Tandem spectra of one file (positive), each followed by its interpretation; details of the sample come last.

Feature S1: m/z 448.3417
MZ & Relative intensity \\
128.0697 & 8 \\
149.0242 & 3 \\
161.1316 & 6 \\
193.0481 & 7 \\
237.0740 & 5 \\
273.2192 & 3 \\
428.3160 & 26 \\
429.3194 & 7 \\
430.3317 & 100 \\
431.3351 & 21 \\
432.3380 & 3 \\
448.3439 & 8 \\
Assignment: Losses from the precursor: H2O to 430.3317. Composition C27H46NO4+; not identified further. Likely class: Steroids and steroid derivatives. This scan alone may not settle the call. (p = 0.98). Elutes at 3.0 min.

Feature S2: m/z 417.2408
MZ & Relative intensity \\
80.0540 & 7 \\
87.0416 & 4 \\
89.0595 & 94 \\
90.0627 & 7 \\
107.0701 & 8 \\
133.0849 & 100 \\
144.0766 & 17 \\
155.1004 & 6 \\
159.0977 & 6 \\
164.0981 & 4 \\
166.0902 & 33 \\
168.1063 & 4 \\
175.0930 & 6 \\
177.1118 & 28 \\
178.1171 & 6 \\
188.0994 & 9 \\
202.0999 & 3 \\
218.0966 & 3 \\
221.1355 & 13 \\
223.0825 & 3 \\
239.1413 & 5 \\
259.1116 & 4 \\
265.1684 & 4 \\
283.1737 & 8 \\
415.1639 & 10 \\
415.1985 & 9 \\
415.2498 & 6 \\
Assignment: Probably not a sample metabolite as such: magnesium adduct ion, MgC13H37N4O9+. (p = 0.59). Elutes at 2.6 min.

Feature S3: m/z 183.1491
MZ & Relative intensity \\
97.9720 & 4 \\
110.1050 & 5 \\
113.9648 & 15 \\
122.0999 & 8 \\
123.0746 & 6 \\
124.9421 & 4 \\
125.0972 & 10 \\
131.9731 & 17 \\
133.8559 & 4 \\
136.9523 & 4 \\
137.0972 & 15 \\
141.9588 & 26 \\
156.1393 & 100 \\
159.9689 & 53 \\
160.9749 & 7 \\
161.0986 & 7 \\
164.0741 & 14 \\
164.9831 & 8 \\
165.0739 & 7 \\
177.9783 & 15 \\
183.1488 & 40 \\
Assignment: Composition C10H19N2O+; not identified further. This scan alone may not settle the call. Elutes at 2.7 min.

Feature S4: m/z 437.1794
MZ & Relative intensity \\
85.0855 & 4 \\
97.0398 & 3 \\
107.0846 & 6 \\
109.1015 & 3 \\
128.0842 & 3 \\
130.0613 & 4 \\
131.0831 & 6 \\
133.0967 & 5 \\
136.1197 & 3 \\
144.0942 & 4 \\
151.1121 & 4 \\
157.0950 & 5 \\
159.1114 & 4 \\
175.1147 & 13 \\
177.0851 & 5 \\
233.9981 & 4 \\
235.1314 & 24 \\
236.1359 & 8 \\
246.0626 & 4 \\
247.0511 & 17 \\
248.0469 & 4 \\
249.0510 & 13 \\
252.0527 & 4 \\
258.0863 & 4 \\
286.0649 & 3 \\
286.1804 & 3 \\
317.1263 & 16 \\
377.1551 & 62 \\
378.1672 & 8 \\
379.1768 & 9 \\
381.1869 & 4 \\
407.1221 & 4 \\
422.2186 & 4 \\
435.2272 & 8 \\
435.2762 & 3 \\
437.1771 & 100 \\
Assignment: Best ion formula, uncertain: C20H30NaO9+. This scan alone may not settle the call. (p = 0.90). Elutes at 3.0 min.

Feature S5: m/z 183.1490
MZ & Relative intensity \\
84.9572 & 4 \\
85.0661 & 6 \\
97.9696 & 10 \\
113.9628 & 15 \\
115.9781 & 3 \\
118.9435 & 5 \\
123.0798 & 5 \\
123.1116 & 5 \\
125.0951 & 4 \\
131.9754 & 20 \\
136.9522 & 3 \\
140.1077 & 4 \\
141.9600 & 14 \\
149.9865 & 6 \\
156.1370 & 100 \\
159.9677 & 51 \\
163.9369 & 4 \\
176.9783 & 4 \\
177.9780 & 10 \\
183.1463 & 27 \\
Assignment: Losses from the precursor: HCN to 156.1370. Composition C10H19N2O+; not identified further. This scan alone may not settle the call. Elutes at 2.6 min.

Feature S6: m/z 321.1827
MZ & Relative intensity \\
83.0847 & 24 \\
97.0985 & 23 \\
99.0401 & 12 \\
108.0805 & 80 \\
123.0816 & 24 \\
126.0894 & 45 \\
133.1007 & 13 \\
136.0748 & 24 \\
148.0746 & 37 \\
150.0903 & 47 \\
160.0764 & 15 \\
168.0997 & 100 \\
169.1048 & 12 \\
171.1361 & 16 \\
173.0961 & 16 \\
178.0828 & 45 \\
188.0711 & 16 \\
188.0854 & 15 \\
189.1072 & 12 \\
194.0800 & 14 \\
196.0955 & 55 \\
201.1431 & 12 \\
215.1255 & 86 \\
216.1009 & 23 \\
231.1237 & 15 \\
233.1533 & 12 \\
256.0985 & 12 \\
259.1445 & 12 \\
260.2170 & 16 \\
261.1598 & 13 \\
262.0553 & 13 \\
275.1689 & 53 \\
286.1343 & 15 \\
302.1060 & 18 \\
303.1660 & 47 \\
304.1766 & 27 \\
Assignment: Best ion formula, uncertain: C17H25N2O4+. This scan alone may not settle the call. Some main peaks are unassigned, so the spectrum may be mixed. Elutes at 2.7 min.

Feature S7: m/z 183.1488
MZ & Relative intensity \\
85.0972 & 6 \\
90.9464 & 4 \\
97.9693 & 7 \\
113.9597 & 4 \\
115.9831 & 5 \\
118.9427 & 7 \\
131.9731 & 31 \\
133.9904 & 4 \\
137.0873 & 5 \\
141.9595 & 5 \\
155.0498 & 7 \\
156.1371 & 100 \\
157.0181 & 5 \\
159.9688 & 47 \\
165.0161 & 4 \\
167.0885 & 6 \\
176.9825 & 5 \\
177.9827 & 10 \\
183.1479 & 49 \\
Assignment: Losses from the precursor: HCN to 156.1371. Ion C10H19N2O+, likely [M+H]+ of C10H18N2O; structure open. This scan alone may not settle the call. (p = 0.82). Elutes at 2.7 min.

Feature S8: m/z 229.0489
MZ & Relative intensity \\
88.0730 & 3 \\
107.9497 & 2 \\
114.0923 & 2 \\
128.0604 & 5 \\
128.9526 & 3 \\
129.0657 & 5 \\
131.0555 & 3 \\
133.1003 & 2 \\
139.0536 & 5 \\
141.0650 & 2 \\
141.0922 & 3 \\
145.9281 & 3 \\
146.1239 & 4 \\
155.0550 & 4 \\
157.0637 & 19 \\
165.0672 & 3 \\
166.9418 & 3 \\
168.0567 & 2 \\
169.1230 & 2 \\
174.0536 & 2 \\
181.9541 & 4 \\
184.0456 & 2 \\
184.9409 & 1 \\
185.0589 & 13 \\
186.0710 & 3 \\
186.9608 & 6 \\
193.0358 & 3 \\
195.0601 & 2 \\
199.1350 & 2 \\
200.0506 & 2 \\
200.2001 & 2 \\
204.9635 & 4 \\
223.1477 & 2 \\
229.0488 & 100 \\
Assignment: Losses from the precursor: CO2 to 185.0589. Assigned ions: 185.0589 C12H9O2+, 157.0637 C11H9O+, 139.0536 C11H7+. Best ion formula, uncertain: C13H9O4+. Elutes at 3.0 min.

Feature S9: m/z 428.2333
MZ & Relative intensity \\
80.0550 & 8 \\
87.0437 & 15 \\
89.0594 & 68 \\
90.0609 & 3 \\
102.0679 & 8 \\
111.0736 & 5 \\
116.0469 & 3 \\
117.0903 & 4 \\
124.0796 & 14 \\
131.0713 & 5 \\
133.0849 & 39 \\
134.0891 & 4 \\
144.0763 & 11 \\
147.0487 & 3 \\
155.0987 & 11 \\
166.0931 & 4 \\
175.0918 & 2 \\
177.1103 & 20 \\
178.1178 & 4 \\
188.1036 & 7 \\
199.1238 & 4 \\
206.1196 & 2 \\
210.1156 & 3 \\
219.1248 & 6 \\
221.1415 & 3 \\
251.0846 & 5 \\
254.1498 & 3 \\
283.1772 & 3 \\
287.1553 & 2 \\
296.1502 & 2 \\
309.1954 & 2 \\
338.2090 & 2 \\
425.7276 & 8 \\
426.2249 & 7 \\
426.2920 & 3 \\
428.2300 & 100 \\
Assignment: Small ions: 144.0763 C5H10N3O2+, 89.0594 C4H9O2+, 87.0437 C4H7O2+. No confident formula. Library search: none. Elutes at 2.6 min.

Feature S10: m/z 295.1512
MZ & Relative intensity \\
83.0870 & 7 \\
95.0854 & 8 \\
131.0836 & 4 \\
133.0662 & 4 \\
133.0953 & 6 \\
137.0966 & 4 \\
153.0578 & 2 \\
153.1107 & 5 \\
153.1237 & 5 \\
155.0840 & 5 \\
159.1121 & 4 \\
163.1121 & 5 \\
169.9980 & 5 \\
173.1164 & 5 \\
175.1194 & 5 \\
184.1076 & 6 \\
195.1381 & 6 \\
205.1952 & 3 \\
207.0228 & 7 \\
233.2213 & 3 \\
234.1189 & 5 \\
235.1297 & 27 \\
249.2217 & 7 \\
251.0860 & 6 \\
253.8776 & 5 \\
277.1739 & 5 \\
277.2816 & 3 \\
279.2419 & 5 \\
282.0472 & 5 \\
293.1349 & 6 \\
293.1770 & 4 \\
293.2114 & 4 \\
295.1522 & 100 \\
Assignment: Losses from the precursor: C2H4O2 to 235.1297. Best ion formula, uncertain: C14H24NaO5+. Elutes at 3.0 min.

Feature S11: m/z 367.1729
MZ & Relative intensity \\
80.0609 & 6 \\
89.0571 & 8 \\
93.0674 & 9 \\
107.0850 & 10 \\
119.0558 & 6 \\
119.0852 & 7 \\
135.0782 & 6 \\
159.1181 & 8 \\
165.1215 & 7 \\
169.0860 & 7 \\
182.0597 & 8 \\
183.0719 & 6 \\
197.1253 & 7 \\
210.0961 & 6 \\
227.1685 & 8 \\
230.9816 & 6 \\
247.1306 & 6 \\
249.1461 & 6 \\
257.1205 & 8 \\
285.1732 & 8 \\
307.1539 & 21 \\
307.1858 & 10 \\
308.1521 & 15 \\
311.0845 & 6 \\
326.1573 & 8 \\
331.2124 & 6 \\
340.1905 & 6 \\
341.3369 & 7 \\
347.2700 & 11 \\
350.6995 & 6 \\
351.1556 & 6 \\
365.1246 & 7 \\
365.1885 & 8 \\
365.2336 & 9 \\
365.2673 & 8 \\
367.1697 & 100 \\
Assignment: Small ions: 119.0852 C9H11+, 107.0850 C8H11+. No confident formula. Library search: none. Elutes at 3.0 min.

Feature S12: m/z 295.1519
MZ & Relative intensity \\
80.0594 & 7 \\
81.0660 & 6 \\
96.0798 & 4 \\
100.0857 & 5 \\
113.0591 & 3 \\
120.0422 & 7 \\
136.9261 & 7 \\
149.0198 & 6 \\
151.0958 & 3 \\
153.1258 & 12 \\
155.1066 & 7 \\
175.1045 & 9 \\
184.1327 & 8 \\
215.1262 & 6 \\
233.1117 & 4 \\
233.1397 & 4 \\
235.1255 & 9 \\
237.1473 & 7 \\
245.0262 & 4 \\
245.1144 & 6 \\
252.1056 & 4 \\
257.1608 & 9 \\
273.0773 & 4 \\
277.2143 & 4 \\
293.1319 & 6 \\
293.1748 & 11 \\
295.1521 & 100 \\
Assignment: Composition C14H24NaO5+; not identified further. This scan alone may not settle the call. Elutes at 3.0 min.

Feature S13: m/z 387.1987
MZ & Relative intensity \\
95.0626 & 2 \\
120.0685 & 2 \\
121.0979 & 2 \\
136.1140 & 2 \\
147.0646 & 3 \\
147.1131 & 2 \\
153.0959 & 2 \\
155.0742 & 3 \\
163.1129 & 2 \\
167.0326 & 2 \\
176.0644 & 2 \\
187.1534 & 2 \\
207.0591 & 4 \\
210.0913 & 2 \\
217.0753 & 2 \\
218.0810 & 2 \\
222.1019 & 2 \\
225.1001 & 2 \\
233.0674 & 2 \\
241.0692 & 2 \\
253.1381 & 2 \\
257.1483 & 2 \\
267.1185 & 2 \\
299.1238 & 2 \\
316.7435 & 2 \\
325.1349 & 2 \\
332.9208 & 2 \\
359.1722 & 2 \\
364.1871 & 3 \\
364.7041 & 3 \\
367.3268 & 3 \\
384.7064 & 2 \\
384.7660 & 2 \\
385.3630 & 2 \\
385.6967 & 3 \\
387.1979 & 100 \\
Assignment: Composition C17H32NaO8+; not identified further. Another ion of the same compound would help confirm this. Elutes at 2.7 min.

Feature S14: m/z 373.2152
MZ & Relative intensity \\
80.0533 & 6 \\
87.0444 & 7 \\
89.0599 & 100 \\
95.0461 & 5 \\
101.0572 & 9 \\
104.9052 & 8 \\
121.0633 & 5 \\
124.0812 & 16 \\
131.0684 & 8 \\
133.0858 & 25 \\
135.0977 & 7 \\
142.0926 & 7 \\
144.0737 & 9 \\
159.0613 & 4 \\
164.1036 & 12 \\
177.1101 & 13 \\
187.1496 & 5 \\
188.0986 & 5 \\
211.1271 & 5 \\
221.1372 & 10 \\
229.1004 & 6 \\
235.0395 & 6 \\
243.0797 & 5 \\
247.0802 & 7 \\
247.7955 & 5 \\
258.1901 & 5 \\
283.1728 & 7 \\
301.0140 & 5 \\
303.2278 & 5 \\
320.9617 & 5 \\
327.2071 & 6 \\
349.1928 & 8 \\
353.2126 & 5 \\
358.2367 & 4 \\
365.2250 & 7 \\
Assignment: Small ions: 133.0858 C6H13O3+, 89.0599 C4H9O2+, 87.0444 C4H7O2+. Formula candidates: C18H33N2O4S+ (score 0.10, explains 39%). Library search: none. Elutes at 2.6 min.

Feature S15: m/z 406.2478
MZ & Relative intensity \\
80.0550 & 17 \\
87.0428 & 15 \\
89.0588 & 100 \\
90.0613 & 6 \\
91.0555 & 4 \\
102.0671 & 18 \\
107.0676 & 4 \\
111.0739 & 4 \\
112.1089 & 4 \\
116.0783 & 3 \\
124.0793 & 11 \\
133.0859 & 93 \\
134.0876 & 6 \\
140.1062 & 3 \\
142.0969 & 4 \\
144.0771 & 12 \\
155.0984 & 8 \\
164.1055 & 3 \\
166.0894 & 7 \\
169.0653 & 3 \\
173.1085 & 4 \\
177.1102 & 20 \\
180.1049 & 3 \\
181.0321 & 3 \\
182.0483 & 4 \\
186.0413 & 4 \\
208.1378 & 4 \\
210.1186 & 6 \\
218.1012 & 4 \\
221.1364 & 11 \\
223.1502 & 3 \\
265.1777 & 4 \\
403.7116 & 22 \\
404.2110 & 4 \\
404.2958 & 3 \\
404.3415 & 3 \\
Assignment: Small ions: 133.0859 C6H13O3+, 89.0588 C4H9O2+. No confident formula. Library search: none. Elutes at 2.6 min.

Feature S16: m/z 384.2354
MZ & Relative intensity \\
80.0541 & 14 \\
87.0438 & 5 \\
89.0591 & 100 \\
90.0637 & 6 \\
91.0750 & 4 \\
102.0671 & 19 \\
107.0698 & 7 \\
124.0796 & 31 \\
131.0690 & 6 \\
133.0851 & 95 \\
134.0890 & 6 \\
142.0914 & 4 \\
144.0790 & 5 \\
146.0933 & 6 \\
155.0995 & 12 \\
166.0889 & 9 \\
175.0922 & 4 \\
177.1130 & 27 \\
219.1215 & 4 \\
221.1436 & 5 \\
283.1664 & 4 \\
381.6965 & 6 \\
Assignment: Small ions: 107.0698 C4H11O3+, 89.0591 C4H9O2+. No confident formula. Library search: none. Elutes at 2.6 min.

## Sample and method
Sample origin: Homo sapiens
Instrument: maXis
Material: feces (swab extract)
Extract: 90% ethanol-water
Title: AMG Veg 500 09222016
Keywords: fecal, American Gut, plant eaters
MassIVE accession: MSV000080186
